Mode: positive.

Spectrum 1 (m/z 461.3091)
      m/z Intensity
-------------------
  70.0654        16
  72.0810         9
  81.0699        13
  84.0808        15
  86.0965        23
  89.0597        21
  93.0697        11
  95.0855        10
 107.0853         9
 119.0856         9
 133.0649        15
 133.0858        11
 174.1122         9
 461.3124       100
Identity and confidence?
Low-mass fragments fit 133.0858 C6H13O3+, 119.0856 C9H11+, 107.0853 C8H11+, 95.0855 C7H11+, 93.0697 C7H9+, 89.0597 C4H9O2+, 86.0965 C5H12N+, 84.0808 C5H10N+, 81.0699 C6H9+, 72.0810 C4H10N+, 70.0654 C4H8N+. RT 4.5 min.

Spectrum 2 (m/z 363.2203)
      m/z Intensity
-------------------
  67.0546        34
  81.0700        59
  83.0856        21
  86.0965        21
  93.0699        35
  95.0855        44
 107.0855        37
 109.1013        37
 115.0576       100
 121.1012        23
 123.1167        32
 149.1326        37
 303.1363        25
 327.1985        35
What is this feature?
Tentative composition C17H32NO7+. The selected precursor is its M+1 isotope peak. RT 4.6 min.

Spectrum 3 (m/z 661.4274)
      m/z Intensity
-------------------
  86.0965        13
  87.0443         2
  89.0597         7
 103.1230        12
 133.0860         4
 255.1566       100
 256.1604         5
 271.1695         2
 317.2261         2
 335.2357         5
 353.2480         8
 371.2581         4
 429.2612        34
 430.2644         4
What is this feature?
Low-mass fragments fit 103.1230 C5H15N2+, 89.0597 C4H9O2+, 86.0965 C5H12N+. Candidate ion formulas, none certain: C34H57N6O7+ (score 0.09, explains 96%). RT 4.6 min.

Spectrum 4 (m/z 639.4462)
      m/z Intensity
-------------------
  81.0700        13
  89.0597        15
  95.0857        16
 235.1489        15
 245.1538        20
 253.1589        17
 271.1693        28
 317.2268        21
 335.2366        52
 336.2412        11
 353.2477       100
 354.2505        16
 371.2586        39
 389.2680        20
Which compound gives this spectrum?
Low-mass fragments fit 95.0857 C7H11+, 89.0597 C4H9O2+, 81.0700 C6H9+. RT 4.6 min.

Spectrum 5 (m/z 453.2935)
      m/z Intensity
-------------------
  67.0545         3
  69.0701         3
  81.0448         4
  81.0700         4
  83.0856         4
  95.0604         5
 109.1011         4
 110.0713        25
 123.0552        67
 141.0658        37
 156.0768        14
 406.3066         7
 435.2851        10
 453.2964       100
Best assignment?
Low-mass fragments fit 156.0768 C6H10N3O2+, 141.0658 C6H9N2O2+, 123.0552 C6H7N2O+, 110.0713 C5H8N3+, 109.1011 C8H13+, 95.0604 C5H7N2+, 83.0856 C6H11+, 81.0700 C6H9+, 81.0448 C4H5N2+. RT 4.7 min.

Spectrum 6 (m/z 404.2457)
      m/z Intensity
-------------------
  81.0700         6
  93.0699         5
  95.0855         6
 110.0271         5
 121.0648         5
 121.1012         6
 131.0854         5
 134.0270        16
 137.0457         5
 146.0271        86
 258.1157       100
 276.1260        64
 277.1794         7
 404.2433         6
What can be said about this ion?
Candidate ion formulas, none certain: C20H38NO5S+ (score 0.80, explains 91%). Top candidate: [M+H]+ of C20H37NO5S. If C20H38NO5S+: main product ions: 277.1794 C17H25O3+, 276.1260 C12H22NO4S+, 258.1157 C12H20NO3S+, 146.0271 C5H8NO2S+, 134.0270 C4H8NO2S+, 131.0854 C10H11+, 121.0648 C8H9O+, 110.0271 C2H8NO2S+, 95.0855 C7H11+, 93.0699 C7H9+, 81.0700 C6H9+. RT 4.7 min.

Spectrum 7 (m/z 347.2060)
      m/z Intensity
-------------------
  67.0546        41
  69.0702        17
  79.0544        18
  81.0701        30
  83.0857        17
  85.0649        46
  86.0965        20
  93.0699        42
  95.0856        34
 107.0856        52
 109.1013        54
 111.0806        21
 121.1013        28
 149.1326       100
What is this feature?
Low-mass fragments fit 149.1326 C11H17+, 111.0806 C7H11O+, 109.1013 C8H13+, 107.0856 C8H11+, 95.0856 C7H11+, 93.0699 C7H9+, 86.0965 C5H12N+, 85.0649 C5H9O+, 83.0857 C6H11+, 81.0701 C6H9+, 79.0544 C6H7+, 69.0702 C5H9+, 67.0546 C5H7+. RT 4.8 min.

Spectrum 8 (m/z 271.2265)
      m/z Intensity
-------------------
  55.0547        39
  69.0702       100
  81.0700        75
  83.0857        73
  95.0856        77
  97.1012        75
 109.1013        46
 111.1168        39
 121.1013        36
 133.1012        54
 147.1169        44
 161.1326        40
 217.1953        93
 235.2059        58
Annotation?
Losses from the precursor: 2 H2O to 235.2059, 3 H2O to 217.1953. Low-mass fragments fit 111.1168 C8H15+, 109.1013 C8H13+, 97.1012 C7H13+, 95.0856 C7H11+, 83.0857 C6H11+, 81.0700 C6H9+, 69.0702 C5H9+, 55.0547 C4H7+. RT 4.8 min.

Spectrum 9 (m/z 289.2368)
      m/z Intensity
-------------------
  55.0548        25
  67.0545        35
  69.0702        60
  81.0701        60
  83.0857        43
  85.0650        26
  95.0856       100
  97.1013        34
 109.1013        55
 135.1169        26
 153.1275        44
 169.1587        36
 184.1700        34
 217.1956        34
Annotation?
Low-mass fragments fit 169.1587 C11H21O+, 97.1013 C7H13+, 85.0650 C5H9O+, 83.0857 C6H11+, 81.0701 C6H9+, 69.0702 C5H9+, 67.0545 C5H7+, 55.0548 C4H7+. RT 4.8 min.

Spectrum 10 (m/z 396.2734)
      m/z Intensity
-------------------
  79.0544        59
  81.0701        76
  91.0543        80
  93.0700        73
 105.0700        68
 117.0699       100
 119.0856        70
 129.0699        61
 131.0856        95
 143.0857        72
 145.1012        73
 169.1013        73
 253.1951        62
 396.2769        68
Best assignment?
Candidate ion formulas, none certain: C22H38NO5+ (score 0.89, explains 100%). If C22H38NO5+: peaks explained: 253.1951 C19H25+, 169.1013 C13H13+, 145.1012 C11H13+, 143.0857 C11H11+, 131.0856 C10H11+, 129.0699 C10H9+, 119.0856 C9H11+, 117.0699 C9H9+, 105.0700 C8H9+, 93.0700 C7H9+, 91.0543 C7H7+, 81.0701 C6H9+, 79.0544 C6H7+. RT 4.8 min.

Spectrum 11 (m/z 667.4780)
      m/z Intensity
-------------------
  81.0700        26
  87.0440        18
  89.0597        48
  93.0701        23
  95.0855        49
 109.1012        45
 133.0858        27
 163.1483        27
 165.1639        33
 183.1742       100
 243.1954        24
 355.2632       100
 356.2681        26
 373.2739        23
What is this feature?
Low-mass fragments fit 165.1639 C12H21+, 163.1483 C12H19+, 133.0858 C6H13O3+, 109.1012 C8H13+, 95.0855 C7H11+, 93.0701 C7H9+, 89.0597 C4H9O2+, 87.0440 C4H7O2+, 81.0700 C6H9+. RT 4.9 min.

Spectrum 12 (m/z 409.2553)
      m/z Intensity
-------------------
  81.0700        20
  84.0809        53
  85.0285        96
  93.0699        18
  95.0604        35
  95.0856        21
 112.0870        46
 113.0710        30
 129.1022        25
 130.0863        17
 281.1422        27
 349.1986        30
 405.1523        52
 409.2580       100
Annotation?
Low-mass fragments fit 130.0863 C6H12NO2+, 129.1022 C6H13N2O+, 113.0710 C5H9N2O+, 112.0870 C5H10N3+, 95.0856 C7H11+, 95.0604 C5H7N2+, 93.0699 C7H9+, 85.0285 C4H5O2+, 84.0809 C5H10N+, 81.0700 C6H9+. RT 5.3 min.

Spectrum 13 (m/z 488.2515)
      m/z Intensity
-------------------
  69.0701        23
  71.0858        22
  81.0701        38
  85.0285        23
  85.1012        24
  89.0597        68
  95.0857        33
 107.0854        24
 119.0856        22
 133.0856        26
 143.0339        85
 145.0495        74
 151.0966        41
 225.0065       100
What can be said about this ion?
C20H42NO10S+; most likely C20H38O10S as [M+NH4]+. No structure assigned. This scan alone may not settle the call. RT 5.3 min.
Fragment ions: 225.0065 = C6H9O7S+; 151.0966 = C6H15O4+; 145.0495 = C6H9O4+; 143.0339 = C6H7O4+; 133.0856 = C6H13O3+; 119.0856 = C9H11+; 107.0854 = C8H11+; 95.0857 = C7H11+; 89.0597 = C4H9O2+; 85.1012 = C6H13+; 85.0285 = C4H5O2+; 81.0701 = C6H9+; 71.0858 = C5H11+; 69.0701 = C5H9+
Candidates for C20H38O10S [M+NH4]+, with the chance of each: CCCCCCCCCCOCCOCCOCCOC(=O)CC(C(=O)O)S(=O)(=O)O (in silico), p=0.07; CCCCCCCCCCOCCOCCOCCOC(=O)C(CC(=O)O)S(=O)(=O)O (in silico), p=0.05; not listed, p=0.88

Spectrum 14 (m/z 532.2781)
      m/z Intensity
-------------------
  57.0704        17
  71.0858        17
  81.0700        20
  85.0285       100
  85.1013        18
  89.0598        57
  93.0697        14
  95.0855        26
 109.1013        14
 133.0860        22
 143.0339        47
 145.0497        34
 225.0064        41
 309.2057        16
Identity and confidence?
C22H46NO11S+; most likely C22H42O11S as [M+NH4]+. No structure assigned. This scan alone may not settle the call. RT 5.3 min.
Fragment ions: 225.0064 = C6H9O7S+; 145.0497 = C6H9O4+; 143.0339 = C6H7O4+; 133.0860 = C6H13O3+; 109.1013 = C8H13+; 95.0855 = C7H11+; 93.0697 = C7H9+; 89.0598 = C4H9O2+; 85.1013 = C6H13+; 85.0285 = C4H5O2+; 81.0700 = C6H9+; 71.0858 = C5H11+; 57.0704 = C4H9+

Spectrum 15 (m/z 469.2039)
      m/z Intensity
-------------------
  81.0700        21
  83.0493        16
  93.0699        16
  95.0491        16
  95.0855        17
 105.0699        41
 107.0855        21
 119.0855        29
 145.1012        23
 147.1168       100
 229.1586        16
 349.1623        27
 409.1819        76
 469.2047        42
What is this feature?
C21H34NaO10+; most likely C21H34O10 as [M+Na]+. No structure assigned. RT 5.3 min.
Fragment ions: 469.2047 = C21H34NaO10+ precursor; 409.1819 = C19H30NaO8+ (loss of C2H4O2); 349.1623 = C17H26NaO6+ (loss of C4H8O4); 229.1586 = C16H21O+; 147.1168 = C11H15+; 145.1012 = C11H13+; 119.0855 = C9H11+; 107.0855 = C8H11+; 105.0699 = C8H9+; 95.0855 = C7H11+; 95.0491 = C6H7O+; 93.0699 = C7H9+; 83.0493 = C5H7O+; 81.0700 = C6H9+

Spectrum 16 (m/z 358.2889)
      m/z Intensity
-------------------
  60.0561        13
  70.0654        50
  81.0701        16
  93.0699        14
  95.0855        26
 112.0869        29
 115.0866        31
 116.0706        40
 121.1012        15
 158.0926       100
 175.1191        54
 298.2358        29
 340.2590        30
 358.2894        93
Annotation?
Low-mass fragments fit 158.0926 C6H12N3O2+, 116.0706 C5H10NO2+, 115.0866 C5H11N2O+, 112.0869 C5H10N3+, 95.0855 C7H11+, 93.0699 C7H9+, 81.0701 C6H9+, 70.0654 C4H8N+. RT 5.3 min.

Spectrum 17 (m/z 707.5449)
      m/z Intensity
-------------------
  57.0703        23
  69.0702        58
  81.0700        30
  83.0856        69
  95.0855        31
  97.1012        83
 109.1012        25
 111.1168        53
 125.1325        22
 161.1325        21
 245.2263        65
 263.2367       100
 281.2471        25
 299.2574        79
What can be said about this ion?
Candidate ion formulas, none certain: C42H75O8+ (score 0.86, explains 100%). Top candidate: [M+H]+ of C42H74O8. If C42H75O8+: fragment formulas: 299.2574 C18H35O3+, 281.2471 C18H33O2+, 263.2367 C18H31O+, 245.2263 C18H29+, 161.1325 C12H17+, 125.1325 C9H17+, 111.1168 C8H15+, 109.1012 C8H13+, 97.1012 C7H13+, 95.0855 C7H11+, 83.0856 C6H11+, 81.0700 C6H9+, 69.0702 C5H9+, 57.0703 C4H9+. RT 5.4 min.

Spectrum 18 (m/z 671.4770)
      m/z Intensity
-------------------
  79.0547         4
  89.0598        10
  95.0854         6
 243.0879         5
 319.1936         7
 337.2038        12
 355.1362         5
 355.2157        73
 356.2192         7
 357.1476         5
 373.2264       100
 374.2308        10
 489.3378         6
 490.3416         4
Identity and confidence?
Low-mass fragments fit 95.0854 C7H11+, 89.0598 C4H9O2+. RT 5.4 min.

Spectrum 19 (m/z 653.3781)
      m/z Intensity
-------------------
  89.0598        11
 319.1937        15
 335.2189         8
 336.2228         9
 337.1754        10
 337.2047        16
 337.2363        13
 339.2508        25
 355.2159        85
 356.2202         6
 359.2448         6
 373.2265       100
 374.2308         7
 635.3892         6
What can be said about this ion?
Low-mass fragments fit 89.0598 C4H9O2+. RT 5.4 min.

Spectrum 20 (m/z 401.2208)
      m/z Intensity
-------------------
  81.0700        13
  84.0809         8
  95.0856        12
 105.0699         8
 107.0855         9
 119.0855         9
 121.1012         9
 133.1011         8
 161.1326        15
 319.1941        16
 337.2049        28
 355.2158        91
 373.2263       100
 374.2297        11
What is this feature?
Losses from the precursor: CO to 373.2263, CH2O2 to 355.2158. Candidate ion formulas, none certain: C26H29N2O2+ (score 0.51, explains 89%). Top candidate: [M+H]+ of C26H28N2O2. If C26H29N2O2+: peaks explained: 373.2263 C25H29N2O+, 355.2158 C25H27N2+, 161.1326 C12H17+, 133.1011 C10H13+, 119.0855 C9H11+, 107.0855 C8H11+, 105.0699 C8H9+, 95.0856 C7H11+, 84.0809 C5H10N+, 81.0700 C6H9+. RT 5.4 min.

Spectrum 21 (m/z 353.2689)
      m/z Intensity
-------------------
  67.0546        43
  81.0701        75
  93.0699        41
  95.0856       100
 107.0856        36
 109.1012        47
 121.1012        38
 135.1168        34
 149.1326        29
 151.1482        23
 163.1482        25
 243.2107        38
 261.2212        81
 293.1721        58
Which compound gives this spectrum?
Tentatively the lipid MG 18:3 (C21H36O4, [M+H]+). RT 5.9 min.
Fragment ions: 261.2212 = C18H29O+ (loss of C3H8O3); 243.2107 = C18H27+ (loss of C3H10O4); 163.1482 = C12H19+ (loss of C9H18O4); 151.1482 = C11H19+; 149.1326 = C11H17+; 135.1168 = C10H15+; 109.1012 = C8H13+; 107.0856 = C8H11+; 95.0856 = C7H11+; 93.0699 = C7H9+; 81.0701 = C6H9+; 67.0546 = C5H7+

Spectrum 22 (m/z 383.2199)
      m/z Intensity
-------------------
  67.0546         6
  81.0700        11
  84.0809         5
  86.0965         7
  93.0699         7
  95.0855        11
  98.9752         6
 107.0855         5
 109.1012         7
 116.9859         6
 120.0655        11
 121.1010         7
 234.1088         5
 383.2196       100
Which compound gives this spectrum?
Low-mass fragments fit 120.0655 C4H10NO3+, 109.1012 C8H13+, 107.0855 C8H11+, 95.0855 C7H11+, 93.0699 C7H9+, 86.0965 C5H12N+, 84.0809 C5H10N+, 81.0700 C6H9+, 67.0546 C5H7+. RT 6.0 min.

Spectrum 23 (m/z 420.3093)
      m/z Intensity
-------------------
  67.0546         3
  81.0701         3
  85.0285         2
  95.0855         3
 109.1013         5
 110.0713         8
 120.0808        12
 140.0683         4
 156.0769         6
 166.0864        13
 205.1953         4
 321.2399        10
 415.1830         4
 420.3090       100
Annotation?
C23H43NNaO4+; most likely C23H43NO4 as [M+Na]+. No structure assigned. Another ion of the same compound would help confirm this. RT 6.3 min.
Fragment ions: 420.3090 = C23H43NNaO4+ precursor; 321.2399 = C18H34NaO3+ (loss of C5H9NO); 205.1953 = C15H25+; 166.0864 = C9H12NO2+; 140.0683 = C5H11NNaO2+; 120.0808 = C8H10N+; 109.1013 = C8H13+; 95.0855 = C7H11+; 85.0285 = C4H5O2+; 81.0701 = C6H9+; 67.0546 = C5H7+

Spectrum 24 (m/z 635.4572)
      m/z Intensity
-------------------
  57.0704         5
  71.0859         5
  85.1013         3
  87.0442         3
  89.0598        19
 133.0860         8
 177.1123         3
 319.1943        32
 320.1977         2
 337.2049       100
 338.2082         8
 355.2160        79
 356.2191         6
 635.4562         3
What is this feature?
Low-mass fragments fit 133.0860 C6H13O3+, 89.0598 C4H9O2+. RT 6.4 min.

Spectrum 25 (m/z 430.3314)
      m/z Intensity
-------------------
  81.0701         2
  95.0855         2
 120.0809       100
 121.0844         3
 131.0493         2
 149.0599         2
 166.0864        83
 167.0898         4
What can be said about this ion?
Tentatively the lipid FA 18:1 amide of phenylalanine (C27H43NO3, [M+H]+). RT 7.0 min.
Fragment ions: 166.0864 = C9H12NO2+; 120.0809 = C8H10N+

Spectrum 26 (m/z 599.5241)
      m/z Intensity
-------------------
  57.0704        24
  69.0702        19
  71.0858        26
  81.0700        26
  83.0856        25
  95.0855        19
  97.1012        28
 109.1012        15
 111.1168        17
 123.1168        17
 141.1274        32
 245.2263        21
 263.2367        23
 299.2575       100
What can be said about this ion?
Candidate ion formulas, none certain: C36H71O6+ (score 0.89, explains 97%). Top candidate: [M+H]+ of C36H70O6. If C36H71O6+: main product ions: 299.2575 C18H35O3+, 263.2367 C18H31O+, 245.2263 C18H29+, 141.1274 C9H17O+, 123.1168 C9H15+, 111.1168 C8H15+, 109.1012 C8H13+, 97.1012 C7H13+, 95.0855 C7H11+, 83.0856 C6H11+, 81.0700 C6H9+, 71.0858 C5H11+, 69.0702 C5H9+, 57.0704 C4H9+. RT 7.1 min.

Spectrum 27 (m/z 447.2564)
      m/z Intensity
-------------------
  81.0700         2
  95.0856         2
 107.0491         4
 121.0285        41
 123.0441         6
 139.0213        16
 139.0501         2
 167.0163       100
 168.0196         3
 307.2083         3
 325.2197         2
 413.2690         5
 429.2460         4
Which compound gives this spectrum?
Low-mass fragments fit 123.0441 C7H7O2+. Candidate ion formulas, none certain: C26H39O4S+ (score 0.35, explains 93%). RT 7.1 min.

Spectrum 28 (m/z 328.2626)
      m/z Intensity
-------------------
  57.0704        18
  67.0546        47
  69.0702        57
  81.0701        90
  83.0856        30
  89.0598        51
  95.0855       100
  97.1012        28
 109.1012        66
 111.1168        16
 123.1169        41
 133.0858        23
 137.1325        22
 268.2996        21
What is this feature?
Tentative composition C22H34NO+. RT 7.2 min.
Fragment ions: 137.1325 = C10H17+ (loss of C12H17NO); 123.1169 = C9H15+; 111.1168 = C8H15+; 109.1012 = C8H13+; 97.1012 = C7H13+; 95.0855 = C7H11+; 83.0856 = C6H11+; 81.0701 = C6H9+; 69.0702 = C5H9+; 67.0546 = C5H7+; 57.0704 = C4H9+

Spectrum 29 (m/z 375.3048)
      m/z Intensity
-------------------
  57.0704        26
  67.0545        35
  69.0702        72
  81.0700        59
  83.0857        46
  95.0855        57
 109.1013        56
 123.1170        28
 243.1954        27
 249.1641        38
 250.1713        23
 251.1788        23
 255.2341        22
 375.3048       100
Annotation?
Low-mass fragments fit 123.1170 C9H15+, 109.1013 C8H13+, 95.0855 C7H11+, 83.0857 C6H11+, 81.0700 C6H9+, 69.0702 C5H9+, 67.0545 C5H7+, 57.0704 C4H9+. RT 7.3 min.

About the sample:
Organism or sample type: Homo sapiens
MS platform: Q Exactive
Study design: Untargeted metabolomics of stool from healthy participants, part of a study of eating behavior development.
Extract: ethanol-water (9:1)
Clinical group: healthy
Material: stool
Method: C18 RP-UHPLC, Q Exactive, positive mode
Title: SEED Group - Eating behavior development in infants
Keywords: Metabolomics
Repository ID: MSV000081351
